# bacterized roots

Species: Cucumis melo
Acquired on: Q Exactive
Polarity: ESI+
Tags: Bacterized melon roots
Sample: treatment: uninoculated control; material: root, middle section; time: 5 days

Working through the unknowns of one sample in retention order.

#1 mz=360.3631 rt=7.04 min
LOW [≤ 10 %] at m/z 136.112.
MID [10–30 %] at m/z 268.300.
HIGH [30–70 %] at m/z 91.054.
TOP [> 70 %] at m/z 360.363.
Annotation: [M]+ of C25H46N; a weak lead is Cetalkonium, CCCCCCCCCCCCCCCC[N+](C)(C)Cc1ccccc1 or something close to it. Class: Benzene and substituted derivatives. Confidence 0.66.
Candidates for C25H46N [M]+, with the chance of each: Cetalkonium, CCCCCCCCCCCCCCCC[N+](C)(C)Cc1ccccc1 (0.66) | benzyl(trihexyl)azanium, CCCCCC[N+](CCCCCC)(CCCCCC)Cc1ccccc1 (0.04) | benzyl-ethyl-methyl-pentadecylazanium, CCCCCCCCCCCCCCC[N+](C)(CC)Cc1ccccc1 (0.04) | none of these (0.26)
Annotated peaks: m/z 360.363 C25H46N+ (precursor) | m/z 268.300 C18H38N+ loss of C7H8 | m/z 136.112 C9H14N+ | m/z 91.054 C7H7+

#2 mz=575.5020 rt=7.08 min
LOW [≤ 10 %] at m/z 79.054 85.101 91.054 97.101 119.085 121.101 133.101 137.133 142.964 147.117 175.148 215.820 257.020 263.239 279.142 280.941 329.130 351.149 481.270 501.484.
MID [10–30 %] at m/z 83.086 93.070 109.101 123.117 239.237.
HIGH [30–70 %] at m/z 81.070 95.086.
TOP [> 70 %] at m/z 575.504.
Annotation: Formula candidates: C37H67O4+ (score 0.40, explains 91%). Small ions: 147.117 C11H15+, 137.133 C10H17+, 133.101 C10H13+, 123.117 C9H15+, 121.101 C9H13+, 119.085 C9H11+, 109.101 C8H13+, 97.101 C7H13+, 95.086 C7H11+, 93.070 C7H9+, 91.054 C7H7+, 85.101 C6H13+, 83.086 C6H11+, 81.070 C6H9+, 79.054 C6H7+.

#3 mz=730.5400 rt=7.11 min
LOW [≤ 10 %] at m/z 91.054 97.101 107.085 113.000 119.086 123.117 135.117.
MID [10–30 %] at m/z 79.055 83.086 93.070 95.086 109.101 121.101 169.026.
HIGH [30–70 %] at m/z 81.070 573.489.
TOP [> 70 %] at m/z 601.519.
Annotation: Ion formula probably C40H77NO8P+. Confidence 0.55.
Annotated peaks: m/z 601.519 C39H69O4+ | m/z 573.489 C37H65O4+ | m/z 169.026 C4H10O5P+ | m/z 135.117 C10H15+ | m/z 123.117 C9H15+ | m/z 121.101 C9H13+ | m/z 113.000 CH6O4P+ | m/z 109.101 C8H13+ | m/z 107.085 C8H11+ | m/z 97.101 C7H13+ | m/z 95.086 C7H11+ | m/z 93.070 C7H9+ | m/z 83.086 C6H11+ | m/z 81.070 C6H9+ | m/z 79.055 C6H7+

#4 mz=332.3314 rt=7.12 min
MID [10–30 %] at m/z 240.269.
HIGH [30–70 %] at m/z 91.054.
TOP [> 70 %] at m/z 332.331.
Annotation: [M]+ of C23H42N; a weak lead is Benzyl-dimethyl-tetradecylammonium, CCCCCCCCCCCCCC[N+](C)(C)Cc1ccccc1 or something close to it. Class: Benzene and substituted derivatives. Confidence 0.60.
Candidates, with the chance of each: Benzyl-dimethyl-tetradecylammonium, CCCCCCCCCCCCCC[N+](C)(C)Cc1ccccc1 as [M]+ (0.60) | Piptamine(antibiotic), CCCCCCCCCCCCCCCN(C)Cc1ccccc1 as [M+H]+ (0.04) | N-benzylhexadecan-1-amine, CCCCCCCCCCCCCCCCNCc1ccccc1 as [M+H]+ (0.04) | none of these (0.32)
Annotated peaks: m/z 332.331 C23H42N+ (precursor) | m/z 240.269 C16H34N+ loss of C7H8 | m/z 91.054 C7H7+

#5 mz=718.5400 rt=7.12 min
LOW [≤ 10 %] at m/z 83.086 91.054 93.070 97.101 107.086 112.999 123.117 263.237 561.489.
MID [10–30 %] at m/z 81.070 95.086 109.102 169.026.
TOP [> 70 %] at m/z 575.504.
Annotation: [M+NH4]+ of C39H73O8P; a weak lead is 1-palmitoyl-2-linoleoyl-glycero-3-phosphoethanol, CCCCCC=CCC=CCCCCCCCC(=O)OC(COC(=O)CCCCCCCCCCCCCCC)COP(=O)(O)OCC or something close to it. Class: Glycerophospholipids. Confidence 0.64.
Candidates for C39H73O8P [M+NH4]+, with the chance of each: 1-palmitoyl-2-linoleoyl-glycero-3-phosphoethanol, CCCCCC=CCC=CCCCCCCCC(=O)OC(COC(=O)CCCCCCCCCCCCCCC)COP(=O)(O)OCC (0.64) | CCCCCC=CCC=CCCCCCCCC(=O)OCC(COP(=O)(O)OCC)OC(=O)CCCCCCCCCCCCCCC (0.10) | CCCCCCCC=CCCCCCCCC(=O)OCC(COP(=O)(O)OCC)OC(=O)CCCCCCCC=CCCCCCCC (0.03) | none of these (0.23)
Annotated peaks: m/z 575.504 C37H67O4+ | m/z 561.489 C36H65O4+ | m/z 263.237 C18H31O+ | m/z 169.026 C4H10O5P+ | m/z 123.117 C9H15+ | m/z 112.999 CH6O4P+ | m/z 109.102 C8H13+ | m/z 107.086 C8H11+ | m/z 95.086 C7H11+ | m/z 83.086 C6H11+ | m/z 81.070 C6H9+

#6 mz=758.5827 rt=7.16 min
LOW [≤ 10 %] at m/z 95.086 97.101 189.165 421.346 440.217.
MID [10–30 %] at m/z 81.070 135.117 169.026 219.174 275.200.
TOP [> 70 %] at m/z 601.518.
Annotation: Small ions: 135.117 C10H15+, 97.101 C7H13+, 95.086 C7H11+, 81.070 C6H9+.

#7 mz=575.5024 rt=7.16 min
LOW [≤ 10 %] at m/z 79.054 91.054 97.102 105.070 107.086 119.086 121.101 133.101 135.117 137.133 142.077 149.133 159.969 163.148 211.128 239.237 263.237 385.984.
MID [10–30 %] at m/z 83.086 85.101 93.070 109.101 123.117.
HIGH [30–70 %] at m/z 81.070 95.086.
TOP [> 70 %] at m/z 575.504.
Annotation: Formula candidates: C37H67O4+ (score 0.53, explains 98%). If C37H67O4+: fragment formulas: 263.237 C18H31O+, 239.237 C16H31O+, 163.148 C12H19+, 149.133 C11H17+, 137.133 C10H17+, 135.117 C10H15+, 133.101 C10H13+, 123.117 C9H15+, 121.101 C9H13+, 119.086 C9H11+, 109.101 C8H13+, 107.086 C8H11+, 105.070 C8H9+, 97.102 C7H13+, 95.086 C7H11+, 93.070 C7H9+, 91.054 C7H7+, 85.101 C6H13+, 83.086 C6H11+, 81.070 C6H9+, 79.054 C6H7+.

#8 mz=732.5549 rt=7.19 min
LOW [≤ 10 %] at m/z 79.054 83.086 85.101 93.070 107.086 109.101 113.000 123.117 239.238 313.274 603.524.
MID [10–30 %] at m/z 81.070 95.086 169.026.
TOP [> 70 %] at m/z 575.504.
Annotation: Likely formula C40H75O8P ([M+NH4]+, ion C40H79NO8P+). Class: Glycerophospholipids. This scan alone may not settle the call. Confidence 0.83.
Candidates for C40H75O8P [M+NH4]+, with the chance of each: CCCCCC=CCC=CCCCCCCCC(=O)OC(COC(=O)CCCCCCCCCCCCCCC)COP(=O)(O)OCCC (0.28) | CCCCCC=CCC=CCCCCCCCCCC(=O)OC(COC(=O)CCCCCCCCCCCCCCC)COP(=O)(O)OC (0.12) | CCCCCCCCC=CCCCCCCCC(=O)OCC(COP(=O)(O)OC)OC(=O)CCCCCCCC=CCCCCCCCC (0.09) | none of these (0.51)
Annotated peaks: m/z 575.504 C37H67O4+ | m/z 313.274 C19H37O3+ | m/z 169.026 C4H10O5P+ | m/z 123.117 C9H15+ | m/z 113.000 CH6O4P+ | m/z 109.101 C8H13+ | m/z 95.086 C7H11+ | m/z 93.070 C7H9+ | m/z 85.101 C6H13+ | m/z 83.086 C6H11+ | m/z 81.070 C6H9+ | m/z 79.054 C6H7+
